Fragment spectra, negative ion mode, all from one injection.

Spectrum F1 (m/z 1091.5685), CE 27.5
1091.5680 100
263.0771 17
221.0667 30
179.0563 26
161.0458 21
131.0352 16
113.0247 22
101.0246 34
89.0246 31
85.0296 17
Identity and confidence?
By mass alone: 161.0458 C6H9O5-, 131.0352 C5H7O4-, 113.0247 C5H5O3-, 101.0246 C4H5O3-, 89.0246 C3H5O3-, 85.0296 C4H5O2-. Possible markers: 161.0458 (hexose fragment), 113.0247 (hexuronic acid or hexose fragment), 89.0246 (lactate).

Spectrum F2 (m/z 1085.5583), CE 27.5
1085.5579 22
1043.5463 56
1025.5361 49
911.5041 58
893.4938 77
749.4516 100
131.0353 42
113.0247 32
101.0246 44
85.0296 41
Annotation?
By mass alone: 131.0353 C5H7O4-, 113.0247 C5H5O3-, 101.0246 C4H5O3-, 85.0296 C4H5O2-. Possible markers: 113.0247 (hexuronic acid or hexose fragment).

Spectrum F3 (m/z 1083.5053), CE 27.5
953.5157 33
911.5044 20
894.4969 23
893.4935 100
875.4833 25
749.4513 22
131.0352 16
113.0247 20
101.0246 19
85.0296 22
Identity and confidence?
By mass alone: 131.0352 C5H7O4-, 113.0247 C5H5O3-, 101.0246 C4H5O3-, 85.0296 C4H5O2-. Possible markers: 113.0247 (hexuronic acid or hexose fragment).

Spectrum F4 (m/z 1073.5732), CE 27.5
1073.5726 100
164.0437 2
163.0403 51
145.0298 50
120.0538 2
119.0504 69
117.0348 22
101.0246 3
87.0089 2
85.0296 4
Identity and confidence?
Tentative composition C63H81N2O13-.
Fragment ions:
  85.0296 C4H5O2-
  101.0246 C4H5O3-
  117.0348 C8H5O-
  119.0504 C8H7O-
  145.0298 C9H5O2-
  163.0403 C9H7O3-
  1073.5726 C63H81N2O13- (precursor)

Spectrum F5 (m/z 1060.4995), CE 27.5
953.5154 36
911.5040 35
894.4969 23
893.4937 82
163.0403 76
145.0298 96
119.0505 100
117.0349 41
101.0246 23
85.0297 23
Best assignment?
By mass alone: 101.0246 C4H5O3-, 85.0297 C4H5O2-.

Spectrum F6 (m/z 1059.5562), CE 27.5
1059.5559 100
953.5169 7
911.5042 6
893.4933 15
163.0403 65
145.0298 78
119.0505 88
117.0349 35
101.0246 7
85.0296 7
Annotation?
By mass alone: 101.0246 C4H5O3-, 85.0296 C4H5O2-.

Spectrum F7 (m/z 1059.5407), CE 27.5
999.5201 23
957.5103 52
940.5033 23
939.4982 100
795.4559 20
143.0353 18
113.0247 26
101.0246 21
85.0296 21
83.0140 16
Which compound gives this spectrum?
Precursor loses C2H4O2 to 999.5201. By mass alone: 143.0353 C6H7O4-, 113.0247 C5H5O3-, 101.0246 C4H5O3-, 85.0296 C4H5O2-, 83.0140 C4H3O2-. Possible markers: 113.0247 (hexuronic acid or hexose fragment).

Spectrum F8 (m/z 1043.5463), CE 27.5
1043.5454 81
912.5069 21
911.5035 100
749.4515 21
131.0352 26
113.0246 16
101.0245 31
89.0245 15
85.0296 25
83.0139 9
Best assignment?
By mass alone: 131.0352 C5H7O4-, 113.0246 C5H5O3-, 101.0245 C4H5O3-, 89.0245 C3H5O3-, 85.0296 C4H5O2-, 83.0139 C4H3O2-. Possible markers: 113.0246 (hexuronic acid or hexose fragment), 89.0245 (lactate). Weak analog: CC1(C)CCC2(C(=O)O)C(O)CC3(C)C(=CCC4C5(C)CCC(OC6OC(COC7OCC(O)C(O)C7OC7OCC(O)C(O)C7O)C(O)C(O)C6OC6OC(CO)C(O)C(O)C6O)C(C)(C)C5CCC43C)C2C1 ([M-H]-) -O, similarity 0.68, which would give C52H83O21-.

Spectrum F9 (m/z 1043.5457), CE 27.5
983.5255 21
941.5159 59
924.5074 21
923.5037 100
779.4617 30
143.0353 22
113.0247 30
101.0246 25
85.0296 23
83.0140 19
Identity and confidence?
Precursor loses C2H4O2 to 983.5255. By mass alone: 143.0353 C6H7O4-, 113.0247 C5H5O3-, 101.0246 C4H5O3-, 85.0296 C4H5O2-, 83.0140 C4H3O2-. Possible markers: 113.0247 (hexuronic acid or hexose fragment).

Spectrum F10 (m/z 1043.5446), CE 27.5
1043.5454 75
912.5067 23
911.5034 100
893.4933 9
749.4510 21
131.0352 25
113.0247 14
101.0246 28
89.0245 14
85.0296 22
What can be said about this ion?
Precursor loses C5H8O4 to 911.5034. By mass alone: 131.0352 C5H7O4-, 113.0247 C5H5O3-, 101.0246 C4H5O3-, 89.0245 C3H5O3-, 85.0296 C4H5O2-. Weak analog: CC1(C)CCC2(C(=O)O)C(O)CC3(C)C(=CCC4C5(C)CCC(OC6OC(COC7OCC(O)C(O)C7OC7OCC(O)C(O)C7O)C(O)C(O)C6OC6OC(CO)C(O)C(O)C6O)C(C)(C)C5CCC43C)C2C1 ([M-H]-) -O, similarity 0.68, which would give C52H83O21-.

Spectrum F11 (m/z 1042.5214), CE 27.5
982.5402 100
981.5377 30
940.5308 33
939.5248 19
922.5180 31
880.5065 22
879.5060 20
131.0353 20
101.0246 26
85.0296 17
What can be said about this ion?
By mass alone: 131.0353 C5H7O4-, 101.0246 C4H5O3-, 85.0296 C4H5O2-.

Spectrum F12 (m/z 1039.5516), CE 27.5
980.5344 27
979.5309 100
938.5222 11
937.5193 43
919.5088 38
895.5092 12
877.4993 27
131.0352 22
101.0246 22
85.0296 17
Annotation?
Precursor loses C2H4O2 to 979.5309, C6H10O5 to 877.4993. By mass alone: 131.0352 C5H7O4-, 101.0246 C4H5O3-, 85.0296 C4H5O2-.

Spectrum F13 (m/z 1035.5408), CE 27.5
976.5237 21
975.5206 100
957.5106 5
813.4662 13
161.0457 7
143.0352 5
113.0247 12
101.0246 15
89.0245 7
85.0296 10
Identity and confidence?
Precursor loses C2H4O2 to 975.5206. By mass alone: 161.0457 C6H9O5-, 143.0352 C6H7O4-, 113.0247 C5H5O3-, 101.0246 C4H5O3-, 89.0245 C3H5O3-, 85.0296 C4H5O2-.

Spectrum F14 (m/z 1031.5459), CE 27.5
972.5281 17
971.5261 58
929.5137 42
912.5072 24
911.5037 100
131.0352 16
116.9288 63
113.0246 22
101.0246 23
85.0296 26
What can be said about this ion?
Precursor loses C2H4O2 to 971.5261. By mass alone: 131.0352 C5H7O4-, 113.0246 C5H5O3-, 101.0246 C4H5O3-, 85.0296 C4H5O2-. Possible markers: 113.0246 (hexuronic acid or hexose fragment).

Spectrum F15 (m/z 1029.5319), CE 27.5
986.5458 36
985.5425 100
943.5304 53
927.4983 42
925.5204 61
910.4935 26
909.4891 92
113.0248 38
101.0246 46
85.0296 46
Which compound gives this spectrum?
Precursor loses CO2 to 985.5425. By mass alone: 113.0248 C5H5O3-, 101.0246 C4H5O3-, 85.0296 C4H5O2-. Possible markers: 113.0248 (hexuronic acid or hexose fragment).

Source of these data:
Organism listed for the study: Ziziphus jujuba
Acquired on: Q Exactive
Study: Reference metabolome of Ziziphus jujuba, several tissues, redundant spectra removed
